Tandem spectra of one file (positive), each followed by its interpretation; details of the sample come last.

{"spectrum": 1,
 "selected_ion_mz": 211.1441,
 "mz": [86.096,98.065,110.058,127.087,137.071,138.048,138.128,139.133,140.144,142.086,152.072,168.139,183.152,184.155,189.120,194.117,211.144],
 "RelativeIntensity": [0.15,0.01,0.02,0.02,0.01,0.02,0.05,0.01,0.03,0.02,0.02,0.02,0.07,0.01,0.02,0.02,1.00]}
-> Ion C11H19N2O2+, likely [M+H]+ of C11H18N2O2; structure open. Likely class: Carboxylic acids and derivatives. RT 702 s.
Ranked candidates for C11H18N2O2 [M+H]+: Cyclo(proline-leucine), CC(C)CC1NC(=O)C2CCCN2C1=O, p=0.21; none of these, p=0.79
Assigned peaks: 86.096 C5H12N+; 127.087 C6H11N2O+ (loss of C5H8O); 137.071 C7H9N2O+ (loss of C4H10O); 138.128 C9H16N+ (loss of C2H3NO2); 140.144 C9H18N+ (loss of C2HNO2); 142.086 C7H12NO2+ (loss of C4H7N); 168.139 C10H18NO+ (loss of HNCO); 194.117 C11H16NO2+ (loss of NH3); 211.144 C11H19N2O2+ precursor

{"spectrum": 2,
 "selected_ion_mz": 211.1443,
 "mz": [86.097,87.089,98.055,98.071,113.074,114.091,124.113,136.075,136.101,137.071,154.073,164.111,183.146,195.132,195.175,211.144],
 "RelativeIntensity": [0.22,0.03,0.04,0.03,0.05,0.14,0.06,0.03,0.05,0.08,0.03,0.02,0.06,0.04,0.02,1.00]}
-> [M+H]+ of C11H18N2O2; a weak lead is Cyclo(proline-leucine), CC(C)CC1NC(=O)C2CCCN2C1=O or something close to it. Likely class: Carboxylic acids and derivatives. RT 704 s.
Ranked candidates for C11H18N2O2 [M+H]+: Cyclo(proline-leucine), CC(C)CC1NC(=O)C2CCCN2C1=O, p=0.34; CCCCC1NC(=O)C2CCCN2C1=O, p=0.07; none of these, p=0.59
Assigned peaks: 86.097 C5H12N+; 114.091 C6H12NO+ (loss of C5H7NO); 124.113 C8H14N+ (loss of C3H5NO2); 136.075 C8H10NO+ (loss of C3H9NO); 137.071 C7H9N2O+ (loss of C4H10O); 154.073 C7H10N2O2+•; 211.144 C11H19N2O2+ precursor

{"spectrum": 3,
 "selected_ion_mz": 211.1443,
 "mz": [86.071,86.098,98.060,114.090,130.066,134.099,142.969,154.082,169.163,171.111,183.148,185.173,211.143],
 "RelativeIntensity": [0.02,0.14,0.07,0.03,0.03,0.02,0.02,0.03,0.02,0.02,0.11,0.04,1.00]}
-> Ion C11H19N2O2+, likely [M+H]+ of C11H18N2O2; structure open. RT 706 s.

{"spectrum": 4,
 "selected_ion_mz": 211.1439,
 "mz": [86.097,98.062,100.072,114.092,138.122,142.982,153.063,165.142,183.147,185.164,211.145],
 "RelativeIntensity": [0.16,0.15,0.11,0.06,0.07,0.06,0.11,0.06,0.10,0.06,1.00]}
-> [M+H]+ of C11H18N2O2; a weak lead is Cyclo(proline-leucine), CC(C)CC1NC(=O)C2CCCN2C1=O or something close to it. RT 707 s.

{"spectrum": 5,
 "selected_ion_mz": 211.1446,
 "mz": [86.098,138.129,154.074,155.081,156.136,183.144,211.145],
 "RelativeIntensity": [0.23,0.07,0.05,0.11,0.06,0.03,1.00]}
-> Composition C11H19N2O2+; not identified further. RT 710 s.

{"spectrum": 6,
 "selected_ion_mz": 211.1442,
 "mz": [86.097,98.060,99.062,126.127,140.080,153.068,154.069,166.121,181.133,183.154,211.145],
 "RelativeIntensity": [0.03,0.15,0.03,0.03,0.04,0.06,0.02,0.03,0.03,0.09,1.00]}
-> [M+H]+ of C11H18N2O2; a weak lead is Cyclo(proline-leucine), CC(C)CC1NC(=O)C2CCCN2C1=O or something close to it. Likely class: Carboxylic acids and derivatives. RT 712 s.
Ranked candidates for C11H18N2O2 [M+H]+: Cyclo(proline-leucine), CC(C)CC1NC(=O)C2CCCN2C1=O, p=0.61; none of these, p=0.39
Assigned peaks: 86.097 C5H12N+; 98.060 C5H8NO+; 126.127 C8H16N+ (loss of C3H3NO2); 166.121 C10H16NO+ (loss of CH3NO); 181.133 C10H17N2O+ (loss of CH2O); 211.145 C11H19N2O2+ precursor

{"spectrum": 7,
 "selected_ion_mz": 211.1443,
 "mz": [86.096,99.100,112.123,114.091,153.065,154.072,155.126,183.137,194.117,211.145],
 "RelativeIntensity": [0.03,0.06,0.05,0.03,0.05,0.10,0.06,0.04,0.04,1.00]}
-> [M+H]+ of C11H18N2O2; probably Cyclo(proline-leucine), CC(C)CC1NC(=O)C2CCCN2C1=O or a near isomer. Likely class: Carboxylic acids and derivatives. RT 713 s.
Ranked candidates for C11H18N2O2 [M+H]+: Cyclo(proline-leucine), CC(C)CC1NC(=O)C2CCCN2C1=O, p=0.78; none of these, p=0.22
Assigned peaks: 86.096 C5H12N+; 114.091 C6H12NO+ (loss of C5H7NO); 153.065 C7H9N2O2+ (loss of C4H10); 154.072 C7H10N2O2+•; 194.117 C11H16NO2+ (loss of NH3); 211.145 C11H19N2O2+ precursor

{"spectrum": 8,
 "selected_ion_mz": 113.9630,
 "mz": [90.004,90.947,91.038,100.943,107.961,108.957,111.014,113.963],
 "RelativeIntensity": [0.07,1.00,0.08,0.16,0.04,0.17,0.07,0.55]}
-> Reads as inorganic or metal-containing ion. RT 733 s.

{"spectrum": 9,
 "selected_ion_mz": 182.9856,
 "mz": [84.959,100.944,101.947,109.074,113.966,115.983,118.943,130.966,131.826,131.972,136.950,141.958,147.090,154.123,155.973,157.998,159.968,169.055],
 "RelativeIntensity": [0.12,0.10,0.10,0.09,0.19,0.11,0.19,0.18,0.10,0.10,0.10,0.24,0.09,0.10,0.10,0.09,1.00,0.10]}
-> Reads as inorganic or metal-containing ion. This scan alone may not settle the call. RT 734 s.

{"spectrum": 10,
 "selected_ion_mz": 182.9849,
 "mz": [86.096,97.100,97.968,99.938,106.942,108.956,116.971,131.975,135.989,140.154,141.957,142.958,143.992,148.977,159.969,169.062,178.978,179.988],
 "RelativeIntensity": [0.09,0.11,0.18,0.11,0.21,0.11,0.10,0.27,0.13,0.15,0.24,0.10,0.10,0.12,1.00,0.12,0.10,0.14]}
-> Reads as inorganic or metal-containing ion. This scan alone may not settle the call. RT 736 s.

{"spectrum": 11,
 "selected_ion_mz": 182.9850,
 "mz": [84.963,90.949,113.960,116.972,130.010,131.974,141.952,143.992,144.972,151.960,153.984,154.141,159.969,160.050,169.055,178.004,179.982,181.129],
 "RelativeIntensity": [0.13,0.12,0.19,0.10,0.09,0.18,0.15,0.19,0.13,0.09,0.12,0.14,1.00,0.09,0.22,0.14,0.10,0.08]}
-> Reads as inorganic or metal-containing ion. This scan alone may not settle the call. RT 737 s.

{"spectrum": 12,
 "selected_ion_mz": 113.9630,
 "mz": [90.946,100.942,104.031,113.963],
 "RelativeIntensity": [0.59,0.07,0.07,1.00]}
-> Likely iron adduct ion: FeC2H4NO+. This scan alone may not settle the call. RT 738 s.

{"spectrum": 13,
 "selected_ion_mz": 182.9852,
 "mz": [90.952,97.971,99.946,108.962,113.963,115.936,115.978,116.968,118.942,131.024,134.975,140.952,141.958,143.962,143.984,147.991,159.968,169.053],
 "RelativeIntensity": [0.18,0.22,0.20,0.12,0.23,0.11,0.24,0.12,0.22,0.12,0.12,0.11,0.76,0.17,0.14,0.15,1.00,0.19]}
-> Reads as inorganic or metal-containing ion. This scan alone may not settle the call. RT 739 s.

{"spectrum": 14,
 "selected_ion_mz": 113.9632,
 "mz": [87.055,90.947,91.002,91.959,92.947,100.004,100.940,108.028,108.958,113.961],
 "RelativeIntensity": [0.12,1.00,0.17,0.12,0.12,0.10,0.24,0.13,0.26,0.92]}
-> Reads as inorganic or metal-containing ion. RT 740 s.

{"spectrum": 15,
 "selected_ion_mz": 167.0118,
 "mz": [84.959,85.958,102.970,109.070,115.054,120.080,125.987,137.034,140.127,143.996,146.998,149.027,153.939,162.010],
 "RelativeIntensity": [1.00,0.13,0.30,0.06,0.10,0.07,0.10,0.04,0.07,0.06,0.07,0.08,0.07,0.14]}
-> Reads as inorganic or metal-containing ion. This scan alone may not settle the call. RT 740 s.

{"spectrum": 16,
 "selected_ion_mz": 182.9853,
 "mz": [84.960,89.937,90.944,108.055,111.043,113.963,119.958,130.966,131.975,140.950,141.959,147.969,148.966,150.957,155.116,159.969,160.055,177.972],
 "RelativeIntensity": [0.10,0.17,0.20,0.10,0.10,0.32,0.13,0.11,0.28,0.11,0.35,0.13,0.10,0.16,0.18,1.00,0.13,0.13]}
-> Reads as inorganic or metal-containing ion. This scan alone may not settle the call. RT 741 s.

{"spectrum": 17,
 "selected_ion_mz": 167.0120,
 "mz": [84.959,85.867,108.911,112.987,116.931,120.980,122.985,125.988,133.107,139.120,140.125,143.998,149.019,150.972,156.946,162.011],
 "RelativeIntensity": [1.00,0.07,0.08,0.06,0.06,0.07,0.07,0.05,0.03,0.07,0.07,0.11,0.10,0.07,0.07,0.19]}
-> Reads as inorganic or metal-containing ion. RT 742 s.

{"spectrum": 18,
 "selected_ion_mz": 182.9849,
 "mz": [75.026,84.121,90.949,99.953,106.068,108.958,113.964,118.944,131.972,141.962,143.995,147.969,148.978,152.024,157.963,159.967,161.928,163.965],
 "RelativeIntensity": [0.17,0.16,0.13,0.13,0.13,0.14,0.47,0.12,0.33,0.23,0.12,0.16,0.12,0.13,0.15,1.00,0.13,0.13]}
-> Reads as inorganic or metal-containing ion. This scan alone may not settle the call. RT 744 s.

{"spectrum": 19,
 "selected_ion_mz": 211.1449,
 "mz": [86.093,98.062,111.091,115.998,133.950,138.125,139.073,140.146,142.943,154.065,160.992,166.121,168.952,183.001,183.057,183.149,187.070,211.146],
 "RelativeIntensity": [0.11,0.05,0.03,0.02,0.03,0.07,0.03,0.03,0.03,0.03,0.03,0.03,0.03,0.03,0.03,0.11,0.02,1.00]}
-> Precursor loses CO to 183.149. Fragments with one fitting formula: 111.091 C6H11N2+. RT 745 s.

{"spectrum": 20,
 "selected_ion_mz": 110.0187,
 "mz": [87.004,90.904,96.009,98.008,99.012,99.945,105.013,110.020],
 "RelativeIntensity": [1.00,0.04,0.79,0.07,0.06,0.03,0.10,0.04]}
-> Likely magnesium adduct ion: MgC2H7O2Na+. This scan alone may not settle the call. RT 751 s.

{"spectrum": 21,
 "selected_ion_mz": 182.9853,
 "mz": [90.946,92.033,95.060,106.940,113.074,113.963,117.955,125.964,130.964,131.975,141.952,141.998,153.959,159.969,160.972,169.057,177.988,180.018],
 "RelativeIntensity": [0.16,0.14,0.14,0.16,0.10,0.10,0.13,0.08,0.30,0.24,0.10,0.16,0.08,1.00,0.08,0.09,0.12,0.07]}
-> Reads as inorganic or metal-containing ion. This scan alone may not settle the call. RT 753 s.

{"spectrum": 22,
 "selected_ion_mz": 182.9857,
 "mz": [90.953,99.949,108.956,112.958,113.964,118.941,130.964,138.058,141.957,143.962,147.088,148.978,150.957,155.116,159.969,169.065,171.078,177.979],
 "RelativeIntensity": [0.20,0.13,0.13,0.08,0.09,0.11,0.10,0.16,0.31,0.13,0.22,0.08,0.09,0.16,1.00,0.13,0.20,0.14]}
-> Reads as inorganic or metal-containing ion. This scan alone may not settle the call. RT 758 s.

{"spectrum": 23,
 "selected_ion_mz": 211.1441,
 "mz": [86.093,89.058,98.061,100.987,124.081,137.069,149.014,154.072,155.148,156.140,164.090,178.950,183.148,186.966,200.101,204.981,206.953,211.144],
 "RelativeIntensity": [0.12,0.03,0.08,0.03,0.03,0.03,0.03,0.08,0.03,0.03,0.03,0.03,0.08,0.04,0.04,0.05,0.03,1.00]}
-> Composition C11H19N2O2+; not identified further. RT 767 s.

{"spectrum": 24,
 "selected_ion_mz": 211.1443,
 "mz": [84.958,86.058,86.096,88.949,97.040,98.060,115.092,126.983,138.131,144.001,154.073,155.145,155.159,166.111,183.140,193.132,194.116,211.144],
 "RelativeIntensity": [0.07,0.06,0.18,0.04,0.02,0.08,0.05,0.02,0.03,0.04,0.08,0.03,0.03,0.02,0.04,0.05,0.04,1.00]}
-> Composition C11H19N2O2+; not identified further. RT 767 s.

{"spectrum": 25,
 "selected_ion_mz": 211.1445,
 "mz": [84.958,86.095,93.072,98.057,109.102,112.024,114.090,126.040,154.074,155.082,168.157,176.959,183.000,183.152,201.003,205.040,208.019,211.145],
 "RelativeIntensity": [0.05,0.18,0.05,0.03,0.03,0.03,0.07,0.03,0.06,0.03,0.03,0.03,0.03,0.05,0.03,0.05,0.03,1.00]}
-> [M+H]+ of C11H18N2O2; a weak lead is Cyclo(proline-leucine), CC(C)CC1NC(=O)C2CCCN2C1=O or something close to it. RT 770 s.

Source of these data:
Source given for the study: Homo sapiens
Instrument: maXis
Medium: reinforced clostridial medium
Material: culture supernatant
Method: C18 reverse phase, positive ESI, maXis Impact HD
Strain: Bacteroides fragilis 3 1 12
Setting: anaerobic
Extract: SPE, 100% methanol elution
Dataset: HMP cultures full set
